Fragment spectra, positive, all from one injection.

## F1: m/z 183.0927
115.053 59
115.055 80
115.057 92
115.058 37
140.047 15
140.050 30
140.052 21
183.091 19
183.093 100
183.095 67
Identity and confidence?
Best ion formula, uncertain: C12H11N2+. A better scan would help confirm this.

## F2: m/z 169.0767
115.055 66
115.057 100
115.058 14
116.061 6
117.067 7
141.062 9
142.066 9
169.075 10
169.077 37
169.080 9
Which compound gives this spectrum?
Likely formula C11H8N2 ([M+H]+, ion C11H9N2+).

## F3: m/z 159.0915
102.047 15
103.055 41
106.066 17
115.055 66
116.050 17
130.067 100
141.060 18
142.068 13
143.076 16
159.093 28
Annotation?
Best ion formula, uncertain: C10H11N2+.

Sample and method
The study covers: Penicillium atramentosum, Vibrio cholerae O1 biovar El Tor
MS platform: timsTOF fleX
Preparation in this study: LC-TIMS-MS/MS and MALDI-TIMS-qTOF imaging on a timsTOF fleX; samples at 1 mg/mL in methanol.
Study design: Raw timsTOF fleX data were converted to open formats (mzML, imzML) with the TIMSCONVERT workflow to preserve ion mobility data. Samples include extracts from Penicillium atramentosum and Vibrio cholerae, alongside a methanol solvent control.
This injection: method: timsTOF fleX
Dataset: TIMSCONVERT Raw Data LC-TIMS-MS/MS MALDI-TIMS-qTOF-DD MAALDI-TIMS-qTOF-IMS
